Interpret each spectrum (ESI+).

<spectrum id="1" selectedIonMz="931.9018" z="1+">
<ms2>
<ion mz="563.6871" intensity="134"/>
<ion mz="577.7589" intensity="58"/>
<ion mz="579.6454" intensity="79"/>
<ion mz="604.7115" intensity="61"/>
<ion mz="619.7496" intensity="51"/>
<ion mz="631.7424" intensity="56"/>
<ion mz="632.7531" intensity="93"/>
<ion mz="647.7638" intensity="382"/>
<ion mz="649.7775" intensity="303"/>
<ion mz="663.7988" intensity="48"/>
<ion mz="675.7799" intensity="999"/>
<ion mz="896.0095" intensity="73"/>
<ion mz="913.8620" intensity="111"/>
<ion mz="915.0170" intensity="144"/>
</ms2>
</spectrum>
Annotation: Ion formula probably C61H119O5+. A better scan would help confirm this. RT = 74.9 min

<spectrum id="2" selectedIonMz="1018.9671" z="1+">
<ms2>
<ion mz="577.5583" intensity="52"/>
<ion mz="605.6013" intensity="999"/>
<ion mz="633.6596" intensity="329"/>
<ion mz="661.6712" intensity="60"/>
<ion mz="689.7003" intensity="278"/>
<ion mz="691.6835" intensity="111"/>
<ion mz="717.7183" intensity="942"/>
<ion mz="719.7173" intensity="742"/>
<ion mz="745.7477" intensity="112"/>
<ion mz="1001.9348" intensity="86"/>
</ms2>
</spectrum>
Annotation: Ion formula probably C65H128NO6+. A better scan would help confirm this. RT = 74.9 min

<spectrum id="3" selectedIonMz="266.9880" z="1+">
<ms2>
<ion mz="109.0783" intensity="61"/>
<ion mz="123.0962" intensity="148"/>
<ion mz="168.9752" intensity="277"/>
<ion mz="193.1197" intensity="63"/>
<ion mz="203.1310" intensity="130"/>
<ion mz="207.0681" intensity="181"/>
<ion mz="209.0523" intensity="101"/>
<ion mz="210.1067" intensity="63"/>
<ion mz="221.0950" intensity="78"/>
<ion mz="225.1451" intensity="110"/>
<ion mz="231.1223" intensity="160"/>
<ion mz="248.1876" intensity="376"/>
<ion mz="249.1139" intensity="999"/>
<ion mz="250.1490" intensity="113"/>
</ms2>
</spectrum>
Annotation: Likely inorganic or metal-containing ion. A better scan would help confirm this. RT = 75.0 min

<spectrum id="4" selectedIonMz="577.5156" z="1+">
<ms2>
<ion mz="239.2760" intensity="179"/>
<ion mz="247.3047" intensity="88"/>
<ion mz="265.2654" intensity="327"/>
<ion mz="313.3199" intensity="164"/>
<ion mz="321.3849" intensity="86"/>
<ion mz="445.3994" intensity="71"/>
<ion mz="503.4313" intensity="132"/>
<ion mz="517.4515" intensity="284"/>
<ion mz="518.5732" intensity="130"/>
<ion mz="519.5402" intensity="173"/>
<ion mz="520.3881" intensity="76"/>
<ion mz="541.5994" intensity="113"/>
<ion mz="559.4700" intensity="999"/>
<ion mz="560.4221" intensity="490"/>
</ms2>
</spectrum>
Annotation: The ion is C37H69O4+. A better scan would help confirm this. RT = 75.0 min

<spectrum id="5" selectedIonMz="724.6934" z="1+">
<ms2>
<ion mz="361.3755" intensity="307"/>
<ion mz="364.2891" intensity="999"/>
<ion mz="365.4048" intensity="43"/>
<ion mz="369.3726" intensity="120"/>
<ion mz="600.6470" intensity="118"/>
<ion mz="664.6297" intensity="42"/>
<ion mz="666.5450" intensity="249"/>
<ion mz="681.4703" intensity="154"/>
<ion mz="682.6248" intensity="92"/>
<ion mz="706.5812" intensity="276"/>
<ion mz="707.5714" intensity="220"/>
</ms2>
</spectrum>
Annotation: Ion formula probably C49H90NO2+. A better scan would help confirm this. Much of the strong signal is not assigned to this ion. RT = 75.0 min

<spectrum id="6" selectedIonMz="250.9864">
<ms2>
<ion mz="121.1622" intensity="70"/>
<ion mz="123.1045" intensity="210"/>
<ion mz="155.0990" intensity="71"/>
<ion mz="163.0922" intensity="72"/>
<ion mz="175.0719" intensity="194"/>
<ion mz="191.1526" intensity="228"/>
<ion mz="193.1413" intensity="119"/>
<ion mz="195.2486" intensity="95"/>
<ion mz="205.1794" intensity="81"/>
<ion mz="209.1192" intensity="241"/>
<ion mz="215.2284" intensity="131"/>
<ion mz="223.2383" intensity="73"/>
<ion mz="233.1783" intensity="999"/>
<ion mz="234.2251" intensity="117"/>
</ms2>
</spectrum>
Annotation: Likely inorganic or metal-containing ion. A better scan would help confirm this. RT = 75.1 min

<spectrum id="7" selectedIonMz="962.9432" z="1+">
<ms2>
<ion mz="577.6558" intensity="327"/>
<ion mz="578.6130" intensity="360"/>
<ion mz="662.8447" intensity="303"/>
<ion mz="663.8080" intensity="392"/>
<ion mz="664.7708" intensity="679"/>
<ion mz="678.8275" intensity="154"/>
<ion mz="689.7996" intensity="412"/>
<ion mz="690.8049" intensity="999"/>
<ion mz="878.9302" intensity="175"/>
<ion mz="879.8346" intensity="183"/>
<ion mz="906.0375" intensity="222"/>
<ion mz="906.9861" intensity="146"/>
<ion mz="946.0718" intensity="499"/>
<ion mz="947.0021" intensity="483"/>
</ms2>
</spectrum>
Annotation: Ion formula probably C62H124NO5+. A better scan would help confirm this. RT = 75.1 min

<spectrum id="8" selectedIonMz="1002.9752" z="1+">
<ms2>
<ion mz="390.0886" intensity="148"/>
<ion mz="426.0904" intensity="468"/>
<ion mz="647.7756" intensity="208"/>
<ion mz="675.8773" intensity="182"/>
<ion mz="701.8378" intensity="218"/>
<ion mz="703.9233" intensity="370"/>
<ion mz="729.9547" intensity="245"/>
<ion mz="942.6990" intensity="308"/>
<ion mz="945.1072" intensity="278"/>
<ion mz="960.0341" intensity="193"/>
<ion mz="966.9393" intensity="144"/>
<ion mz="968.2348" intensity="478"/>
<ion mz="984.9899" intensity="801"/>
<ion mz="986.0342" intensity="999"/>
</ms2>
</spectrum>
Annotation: Ion formula probably C65H128NO5+. A better scan would help confirm this. RT = 75.2 min

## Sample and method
Species: Homo sapiens
Instrument: LTQ Orbitrap Velos
Study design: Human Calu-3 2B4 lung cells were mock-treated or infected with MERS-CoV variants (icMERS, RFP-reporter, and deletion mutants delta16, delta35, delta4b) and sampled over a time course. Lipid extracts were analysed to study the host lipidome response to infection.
This injection: time: 7 hours; material: Calu-3 2B4 cells; treatment: MERS-CoV expressing RFP infection; method: lipidomics, positive mode
Data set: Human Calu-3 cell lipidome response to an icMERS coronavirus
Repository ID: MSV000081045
